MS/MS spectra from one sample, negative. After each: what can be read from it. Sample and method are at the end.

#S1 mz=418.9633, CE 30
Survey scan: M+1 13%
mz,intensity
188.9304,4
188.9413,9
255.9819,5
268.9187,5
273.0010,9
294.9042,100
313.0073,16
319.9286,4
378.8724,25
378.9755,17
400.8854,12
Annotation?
Reads as inorganic or metal-containing ion. (p = 0.80). Retention time: 6.1 min.

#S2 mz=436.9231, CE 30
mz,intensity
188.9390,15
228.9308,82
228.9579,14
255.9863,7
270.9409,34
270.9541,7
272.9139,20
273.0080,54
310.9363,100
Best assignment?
Reads as inorganic or metal-containing ion. (p = 0.80) The spectrum may be mixed. Retention time: 6.1 min.

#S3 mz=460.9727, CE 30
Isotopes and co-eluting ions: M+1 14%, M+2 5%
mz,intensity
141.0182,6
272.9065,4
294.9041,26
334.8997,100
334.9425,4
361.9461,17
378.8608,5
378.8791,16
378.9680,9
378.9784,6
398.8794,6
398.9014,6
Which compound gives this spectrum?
Reads as inorganic or metal-containing ion. (p = 0.80). Retention time: 6.1 min.

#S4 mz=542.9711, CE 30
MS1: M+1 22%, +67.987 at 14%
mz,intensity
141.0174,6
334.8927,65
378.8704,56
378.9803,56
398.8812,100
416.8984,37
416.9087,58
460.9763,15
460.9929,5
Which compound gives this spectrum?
Reads as inorganic or metal-containing ion. A better scan would help confirm this. (p = 0.78). Retention time: 6.1 min.

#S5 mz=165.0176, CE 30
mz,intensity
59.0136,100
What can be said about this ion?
Composition C8H5O4-; not identified further. A better scan would help confirm this. The spectrum may be mixed. Retention time: 6.1 min.

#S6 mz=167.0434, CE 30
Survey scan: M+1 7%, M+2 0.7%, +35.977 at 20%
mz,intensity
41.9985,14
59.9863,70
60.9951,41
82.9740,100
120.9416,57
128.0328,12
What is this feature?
Likely Glutamine, NC(=O)CCC(N)C(=O)O (C5H10N2O3, [M+Na-2H]-). Class: Carboxylic acids and derivatives. Another ion of the same compound would help confirm this. (p = 0.74). Retention time: 6.1 min.
Peak assignments: m/z 41.9985 CNO- cyanate; m/z 82.9740 CNaO3- (loss of C4H8N2); m/z 128.0328 C3H7NNaO3- (loss of C2HN)

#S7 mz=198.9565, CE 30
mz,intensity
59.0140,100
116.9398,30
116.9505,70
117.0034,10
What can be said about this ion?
Tentative composition C5H5Cl2O4-. (p = 0.57). Retention time: 6.1 min.
Peak assignments: m/z 59.0140 C2H3O2- (loss of C3H2Cl2O2); m/z 116.9505 CH3Cl2O2- (loss of C4H2O2)

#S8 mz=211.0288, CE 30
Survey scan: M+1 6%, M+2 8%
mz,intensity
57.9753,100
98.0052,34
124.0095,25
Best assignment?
Tentative composition C7H7N4O2S-. (p = 0.52). Retention time: 6.1 min.
Peak assignments: m/z 57.9753 CNS- (loss of C6H7N3O2)

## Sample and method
Instrument: ABI Sciex 6600 TripleTOF
Method: HILIC, negative mode
Run type: pooled QC
Sample: material: Holobiont; chromatography: HILIC; ACQUITY UPLC BEH Amide (100 x 2.1mm,1.7um); sample source: holobiont
Project: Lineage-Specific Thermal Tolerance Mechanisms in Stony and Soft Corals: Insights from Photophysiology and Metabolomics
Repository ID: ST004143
